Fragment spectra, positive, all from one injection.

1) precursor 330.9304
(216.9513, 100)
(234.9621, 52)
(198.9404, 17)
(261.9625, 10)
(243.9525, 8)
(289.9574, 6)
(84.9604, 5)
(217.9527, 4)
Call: Reads as inorganic or metal-containing ion. It comes off at 1.2 min.

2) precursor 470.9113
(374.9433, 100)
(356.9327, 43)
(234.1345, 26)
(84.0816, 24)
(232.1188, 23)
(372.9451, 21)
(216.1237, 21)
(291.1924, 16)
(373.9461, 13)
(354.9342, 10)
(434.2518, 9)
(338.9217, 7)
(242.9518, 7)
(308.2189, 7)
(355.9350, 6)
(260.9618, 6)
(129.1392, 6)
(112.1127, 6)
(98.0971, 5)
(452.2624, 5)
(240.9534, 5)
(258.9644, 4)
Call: By mass alone: 129.1392 C7H17N2+, 112.1127 C7H14N+, 84.0816 C5H10N+. It comes off at 1.2 min.

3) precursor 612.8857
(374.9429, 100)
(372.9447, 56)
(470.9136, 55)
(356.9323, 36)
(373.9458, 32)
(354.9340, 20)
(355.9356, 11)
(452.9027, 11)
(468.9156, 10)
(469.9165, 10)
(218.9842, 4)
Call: Reads as inorganic or metal-containing ion. It comes off at 1.2 min.

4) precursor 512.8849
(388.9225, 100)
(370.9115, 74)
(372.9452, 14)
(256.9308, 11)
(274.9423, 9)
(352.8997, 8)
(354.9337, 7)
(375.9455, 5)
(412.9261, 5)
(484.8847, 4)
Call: Reads as inorganic or metal-containing ion. It comes off at 1.2 min.

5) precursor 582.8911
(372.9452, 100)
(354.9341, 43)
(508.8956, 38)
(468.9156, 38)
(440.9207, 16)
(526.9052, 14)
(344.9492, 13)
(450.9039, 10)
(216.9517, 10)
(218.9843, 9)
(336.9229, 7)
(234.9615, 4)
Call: Reads as inorganic or metal-containing ion. It comes off at 1.2 min.

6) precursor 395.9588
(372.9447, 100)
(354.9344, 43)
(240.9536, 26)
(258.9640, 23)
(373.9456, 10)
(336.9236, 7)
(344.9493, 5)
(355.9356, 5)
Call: Reads as inorganic or metal-containing ion. It comes off at 1.2 min.

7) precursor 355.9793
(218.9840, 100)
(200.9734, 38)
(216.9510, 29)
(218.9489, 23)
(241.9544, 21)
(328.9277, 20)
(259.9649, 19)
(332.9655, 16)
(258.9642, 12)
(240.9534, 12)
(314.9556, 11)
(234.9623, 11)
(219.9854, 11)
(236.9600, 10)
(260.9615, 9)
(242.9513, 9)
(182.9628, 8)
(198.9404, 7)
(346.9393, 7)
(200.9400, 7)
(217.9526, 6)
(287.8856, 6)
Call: Reads as inorganic or metal-containing ion. It comes off at 1.2 min.

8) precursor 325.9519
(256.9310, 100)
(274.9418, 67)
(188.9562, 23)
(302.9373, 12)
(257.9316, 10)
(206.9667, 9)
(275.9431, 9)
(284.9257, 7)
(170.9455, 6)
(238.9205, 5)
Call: Reads as inorganic or metal-containing ion. It comes off at 1.2 min.

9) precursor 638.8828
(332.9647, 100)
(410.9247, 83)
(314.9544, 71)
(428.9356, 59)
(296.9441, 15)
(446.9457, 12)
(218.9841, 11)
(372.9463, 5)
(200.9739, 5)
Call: Reads as inorganic or metal-containing ion. It comes off at 1.2 min.

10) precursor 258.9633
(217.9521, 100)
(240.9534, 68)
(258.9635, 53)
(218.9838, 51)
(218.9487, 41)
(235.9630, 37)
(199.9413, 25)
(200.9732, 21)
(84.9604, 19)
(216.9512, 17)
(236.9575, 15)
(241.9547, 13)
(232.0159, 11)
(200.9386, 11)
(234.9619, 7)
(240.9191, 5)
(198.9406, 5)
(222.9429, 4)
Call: Reads as inorganic or metal-containing ion. It comes off at 1.2 min.

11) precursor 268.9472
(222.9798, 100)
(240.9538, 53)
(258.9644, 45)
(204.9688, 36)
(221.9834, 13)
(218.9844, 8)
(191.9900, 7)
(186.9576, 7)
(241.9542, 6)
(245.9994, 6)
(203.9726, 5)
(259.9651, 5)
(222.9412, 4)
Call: Reads as inorganic or metal-containing ion. It comes off at 1.1 min.

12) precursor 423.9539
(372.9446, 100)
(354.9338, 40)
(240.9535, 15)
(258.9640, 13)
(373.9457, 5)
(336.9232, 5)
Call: Reads as inorganic or metal-containing ion. It comes off at 1.2 min.

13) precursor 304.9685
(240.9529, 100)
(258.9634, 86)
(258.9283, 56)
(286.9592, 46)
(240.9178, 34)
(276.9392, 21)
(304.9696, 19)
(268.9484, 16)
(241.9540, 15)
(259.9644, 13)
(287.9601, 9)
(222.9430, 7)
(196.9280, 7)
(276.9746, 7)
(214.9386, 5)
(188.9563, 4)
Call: Reads as inorganic or metal-containing ion. It comes off at 1.2 min.

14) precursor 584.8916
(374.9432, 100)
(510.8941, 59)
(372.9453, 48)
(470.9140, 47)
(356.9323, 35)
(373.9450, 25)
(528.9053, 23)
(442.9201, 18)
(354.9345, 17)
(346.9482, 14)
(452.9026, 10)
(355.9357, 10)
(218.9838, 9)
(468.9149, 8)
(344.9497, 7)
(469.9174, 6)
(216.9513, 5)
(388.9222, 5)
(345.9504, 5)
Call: Reads as inorganic or metal-containing ion. It comes off at 1.2 min.

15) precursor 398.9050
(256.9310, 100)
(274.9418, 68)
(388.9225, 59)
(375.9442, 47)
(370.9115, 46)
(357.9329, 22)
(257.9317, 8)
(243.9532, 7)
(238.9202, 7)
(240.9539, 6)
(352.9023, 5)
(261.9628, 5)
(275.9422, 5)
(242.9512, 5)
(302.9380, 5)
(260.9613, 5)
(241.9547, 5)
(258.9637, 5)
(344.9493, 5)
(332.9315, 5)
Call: Reads as inorganic or metal-containing ion. It comes off at 1.1 min.

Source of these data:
Source given for the study: cereal vinegar sediment (food)
Acquired on: Q Exactive HF-X
Study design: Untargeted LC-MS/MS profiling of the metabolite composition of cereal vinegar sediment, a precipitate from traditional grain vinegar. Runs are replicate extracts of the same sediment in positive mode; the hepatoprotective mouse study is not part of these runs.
Extract: 80% methanol
Method: positive mode, HSS T3, Q Exactive HF-X
Material: cereal vinegar sediment
Data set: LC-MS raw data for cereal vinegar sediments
Keywords: cereal vinegar sediment, LC-MS
